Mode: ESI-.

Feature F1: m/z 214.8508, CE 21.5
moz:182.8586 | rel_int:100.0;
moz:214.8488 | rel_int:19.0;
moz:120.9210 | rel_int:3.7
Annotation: Reads as inorganic or metal-containing ion. A better scan would help confirm this. (p = 0.78) The spectrum may be mixed. It comes off at 1869 s.

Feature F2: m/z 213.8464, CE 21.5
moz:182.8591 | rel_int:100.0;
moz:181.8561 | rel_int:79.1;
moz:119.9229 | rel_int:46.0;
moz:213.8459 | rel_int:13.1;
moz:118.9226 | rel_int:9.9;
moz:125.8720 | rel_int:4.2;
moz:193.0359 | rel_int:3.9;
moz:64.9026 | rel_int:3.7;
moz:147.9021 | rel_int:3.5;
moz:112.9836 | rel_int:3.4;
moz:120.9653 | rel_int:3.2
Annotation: Reads as inorganic or metal-containing ion. (p = 0.80) The spectrum may be mixed. It comes off at 1875 s.

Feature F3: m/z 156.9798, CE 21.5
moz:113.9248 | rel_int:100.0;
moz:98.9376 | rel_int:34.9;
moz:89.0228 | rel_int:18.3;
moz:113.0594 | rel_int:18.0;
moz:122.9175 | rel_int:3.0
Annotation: Reads as inorganic or metal-containing ion. (p = 0.80). It comes off at 1871 s.

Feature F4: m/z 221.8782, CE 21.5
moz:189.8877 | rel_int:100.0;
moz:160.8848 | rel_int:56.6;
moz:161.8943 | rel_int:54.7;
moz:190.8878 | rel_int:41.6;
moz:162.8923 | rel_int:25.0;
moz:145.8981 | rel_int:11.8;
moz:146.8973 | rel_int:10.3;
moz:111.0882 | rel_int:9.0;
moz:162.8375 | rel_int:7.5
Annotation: Reads as inorganic or metal-containing ion. (p = 0.80). It comes off at 1875 s.

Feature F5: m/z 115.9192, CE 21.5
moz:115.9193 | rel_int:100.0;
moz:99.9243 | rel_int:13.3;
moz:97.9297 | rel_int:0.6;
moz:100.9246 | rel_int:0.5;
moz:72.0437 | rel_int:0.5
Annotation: Reads as inorganic or metal-containing ion. A better scan would help confirm this. (p = 0.78). It comes off at 1873 s.

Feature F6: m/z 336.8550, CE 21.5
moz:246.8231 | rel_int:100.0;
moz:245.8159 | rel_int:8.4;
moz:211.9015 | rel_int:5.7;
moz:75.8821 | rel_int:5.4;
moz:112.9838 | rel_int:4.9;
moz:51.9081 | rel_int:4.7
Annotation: Reads as inorganic or metal-containing ion. (p = 0.65). It comes off at 1870 s.

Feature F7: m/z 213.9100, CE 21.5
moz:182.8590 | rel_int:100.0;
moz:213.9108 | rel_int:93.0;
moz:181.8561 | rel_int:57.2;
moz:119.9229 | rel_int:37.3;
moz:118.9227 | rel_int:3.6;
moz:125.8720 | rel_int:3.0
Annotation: Reads as inorganic or metal-containing ion. (p = 0.80). It comes off at 1866 s.

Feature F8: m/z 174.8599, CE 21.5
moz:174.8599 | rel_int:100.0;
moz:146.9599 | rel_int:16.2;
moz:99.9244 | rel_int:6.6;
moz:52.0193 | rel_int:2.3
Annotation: Reads as inorganic or metal-containing ion. A better scan would help confirm this. (p = 0.78). It comes off at 1876 s.

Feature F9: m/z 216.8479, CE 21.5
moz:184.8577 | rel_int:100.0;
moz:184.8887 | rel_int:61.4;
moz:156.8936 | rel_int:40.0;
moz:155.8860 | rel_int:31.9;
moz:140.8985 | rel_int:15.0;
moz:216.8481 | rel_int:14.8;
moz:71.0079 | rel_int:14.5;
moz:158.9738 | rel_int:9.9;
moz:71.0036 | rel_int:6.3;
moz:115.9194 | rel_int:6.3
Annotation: Reads as inorganic or metal-containing ion. (p = 0.80) The spectrum may be mixed. It comes off at 1865 s.

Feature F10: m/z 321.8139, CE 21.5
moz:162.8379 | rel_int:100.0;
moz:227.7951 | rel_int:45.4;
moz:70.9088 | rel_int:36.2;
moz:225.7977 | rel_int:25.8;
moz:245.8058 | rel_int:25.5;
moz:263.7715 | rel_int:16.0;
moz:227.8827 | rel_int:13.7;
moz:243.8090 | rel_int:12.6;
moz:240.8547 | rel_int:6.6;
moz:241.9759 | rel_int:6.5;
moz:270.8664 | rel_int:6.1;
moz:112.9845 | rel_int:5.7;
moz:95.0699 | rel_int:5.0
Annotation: Reads as inorganic or metal-containing ion. (p = 0.80). It comes off at 1870 s.

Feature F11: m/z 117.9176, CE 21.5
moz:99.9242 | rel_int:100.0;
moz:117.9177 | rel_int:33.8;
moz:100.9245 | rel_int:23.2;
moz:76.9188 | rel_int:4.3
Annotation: Reads as inorganic or metal-containing ion. A better scan would help confirm this. (p = 0.78) The spectrum may be mixed. It comes off at 1870 s.

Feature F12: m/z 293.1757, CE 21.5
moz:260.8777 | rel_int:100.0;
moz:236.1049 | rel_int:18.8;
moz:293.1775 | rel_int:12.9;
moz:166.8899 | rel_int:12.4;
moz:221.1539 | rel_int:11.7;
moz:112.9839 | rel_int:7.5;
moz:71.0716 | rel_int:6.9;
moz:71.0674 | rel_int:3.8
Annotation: C17H25O4-; most likely C17H26O4 as [M-H]-. No structure assigned. Some main peaks are unassigned, so the spectrum may be mixed. The spectrum may be mixed. It comes off at 1875 s.

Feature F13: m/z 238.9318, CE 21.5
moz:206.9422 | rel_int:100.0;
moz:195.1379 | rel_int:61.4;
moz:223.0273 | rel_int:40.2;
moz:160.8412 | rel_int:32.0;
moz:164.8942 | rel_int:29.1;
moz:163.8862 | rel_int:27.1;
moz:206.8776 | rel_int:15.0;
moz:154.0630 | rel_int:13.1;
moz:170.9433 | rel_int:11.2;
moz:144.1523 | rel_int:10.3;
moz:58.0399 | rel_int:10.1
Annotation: Reads as inorganic or metal-containing ion. (p = 0.80). It comes off at 1879 s.

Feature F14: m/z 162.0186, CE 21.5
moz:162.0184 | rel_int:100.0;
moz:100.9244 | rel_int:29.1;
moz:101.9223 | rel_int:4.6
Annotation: Reads as inorganic or metal-containing ion. A better scan would help confirm this. (p = 0.78). It comes off at 1872 s.

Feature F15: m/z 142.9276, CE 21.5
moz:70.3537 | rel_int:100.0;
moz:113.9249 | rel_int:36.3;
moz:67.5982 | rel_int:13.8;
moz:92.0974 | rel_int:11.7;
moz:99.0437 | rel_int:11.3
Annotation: Reads as inorganic or metal-containing ion. A better scan would help confirm this. (p = 0.78). It comes off at 1865 s.

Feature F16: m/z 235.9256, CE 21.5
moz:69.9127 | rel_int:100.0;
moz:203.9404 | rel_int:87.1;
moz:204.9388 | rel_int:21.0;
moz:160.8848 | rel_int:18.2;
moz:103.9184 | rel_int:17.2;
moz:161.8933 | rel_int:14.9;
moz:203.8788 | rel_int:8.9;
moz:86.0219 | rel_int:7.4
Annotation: Reads as inorganic or metal-containing ion. (p = 0.80). It comes off at 1876 s.

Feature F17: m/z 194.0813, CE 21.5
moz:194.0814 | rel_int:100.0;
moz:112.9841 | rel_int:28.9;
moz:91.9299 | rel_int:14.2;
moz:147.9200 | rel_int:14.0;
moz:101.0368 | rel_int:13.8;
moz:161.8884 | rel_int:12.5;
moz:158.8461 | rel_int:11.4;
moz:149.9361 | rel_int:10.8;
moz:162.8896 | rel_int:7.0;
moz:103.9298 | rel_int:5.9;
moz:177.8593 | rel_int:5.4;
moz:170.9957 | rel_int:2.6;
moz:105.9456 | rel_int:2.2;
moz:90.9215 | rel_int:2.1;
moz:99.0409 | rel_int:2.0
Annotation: Reads as inorganic or metal-containing ion. A better scan would help confirm this. (p = 0.78) The spectrum may be mixed. It comes off at 1878 s.

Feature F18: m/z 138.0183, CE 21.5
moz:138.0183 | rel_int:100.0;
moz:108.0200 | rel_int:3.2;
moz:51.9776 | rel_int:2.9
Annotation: Reads as inorganic or metal-containing ion. A better scan would help confirm this. (p = 0.78). It comes off at 1870 s.

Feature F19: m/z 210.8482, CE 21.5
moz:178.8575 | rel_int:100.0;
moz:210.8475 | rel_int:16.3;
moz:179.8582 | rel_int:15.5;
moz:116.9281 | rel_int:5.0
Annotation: Reads as inorganic or metal-containing ion. (p = 0.80). It comes off at 1876 s.

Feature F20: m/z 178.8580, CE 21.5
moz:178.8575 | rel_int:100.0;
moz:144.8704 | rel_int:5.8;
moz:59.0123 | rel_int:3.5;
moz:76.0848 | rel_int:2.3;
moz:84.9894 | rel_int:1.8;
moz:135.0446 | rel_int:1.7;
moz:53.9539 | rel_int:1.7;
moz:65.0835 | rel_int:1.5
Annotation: Reads as inorganic or metal-containing ion. A better scan would help confirm this. (p = 0.78). It comes off at 1874 s.

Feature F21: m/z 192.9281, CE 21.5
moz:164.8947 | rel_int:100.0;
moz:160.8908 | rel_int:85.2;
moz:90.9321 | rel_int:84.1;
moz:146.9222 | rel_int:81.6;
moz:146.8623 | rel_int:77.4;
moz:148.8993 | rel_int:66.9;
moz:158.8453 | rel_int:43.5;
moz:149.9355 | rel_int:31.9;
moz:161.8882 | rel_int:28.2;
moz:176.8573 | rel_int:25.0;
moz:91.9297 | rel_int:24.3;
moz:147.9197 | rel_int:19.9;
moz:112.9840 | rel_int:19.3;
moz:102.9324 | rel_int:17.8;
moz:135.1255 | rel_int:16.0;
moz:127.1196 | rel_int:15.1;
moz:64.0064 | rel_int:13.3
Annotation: Reads as inorganic or metal-containing ion. (p = 0.80) The spectrum may be mixed. It comes off at 1866 s.

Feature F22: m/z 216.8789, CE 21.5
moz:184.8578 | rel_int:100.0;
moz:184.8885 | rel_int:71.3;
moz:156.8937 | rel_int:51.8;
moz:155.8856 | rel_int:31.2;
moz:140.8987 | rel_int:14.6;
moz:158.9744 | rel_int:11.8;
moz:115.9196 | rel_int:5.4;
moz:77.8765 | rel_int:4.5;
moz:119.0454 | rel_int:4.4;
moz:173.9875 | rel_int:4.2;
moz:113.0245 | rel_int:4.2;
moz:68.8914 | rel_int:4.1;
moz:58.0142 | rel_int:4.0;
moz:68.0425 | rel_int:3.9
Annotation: Reads as inorganic or metal-containing ion. (p = 0.80) The spectrum may be mixed. It comes off at 1867 s.

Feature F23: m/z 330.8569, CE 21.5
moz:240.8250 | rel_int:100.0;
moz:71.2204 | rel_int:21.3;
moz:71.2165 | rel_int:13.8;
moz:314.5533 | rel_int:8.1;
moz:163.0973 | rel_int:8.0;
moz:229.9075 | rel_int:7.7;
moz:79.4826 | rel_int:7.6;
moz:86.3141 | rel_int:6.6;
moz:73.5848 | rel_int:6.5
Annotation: Reads as inorganic or metal-containing ion. A better scan would help confirm this. (p = 0.78). It comes off at 1866 s.

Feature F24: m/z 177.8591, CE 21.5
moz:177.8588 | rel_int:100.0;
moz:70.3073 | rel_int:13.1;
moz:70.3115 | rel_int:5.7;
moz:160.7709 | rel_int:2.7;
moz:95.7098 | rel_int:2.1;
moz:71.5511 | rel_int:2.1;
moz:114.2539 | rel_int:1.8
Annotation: Reads as inorganic or metal-containing ion. A better scan would help confirm this. (p = 0.78). It comes off at 1875 s.

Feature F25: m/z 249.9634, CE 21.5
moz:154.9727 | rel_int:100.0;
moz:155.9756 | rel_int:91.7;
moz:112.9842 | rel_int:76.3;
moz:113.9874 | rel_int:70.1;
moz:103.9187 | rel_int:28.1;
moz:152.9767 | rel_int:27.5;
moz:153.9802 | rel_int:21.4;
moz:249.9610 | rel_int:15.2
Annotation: Reads as inorganic or metal-containing ion. (p = 0.80). It comes off at 1870 s.

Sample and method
Organism: Solanum lycopersicum
Instrument: Thermo Q Exactive Plus Orbitrap
Preparation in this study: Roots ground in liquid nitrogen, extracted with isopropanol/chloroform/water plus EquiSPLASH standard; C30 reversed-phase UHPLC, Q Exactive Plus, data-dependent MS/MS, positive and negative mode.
This injection: material: roots; extract: isopropanol/chloroform/methanol lipid extraction; treatment: control (no waterlogging); method: C30 reversed phase, negative mode; strain: Moneymaker
Study: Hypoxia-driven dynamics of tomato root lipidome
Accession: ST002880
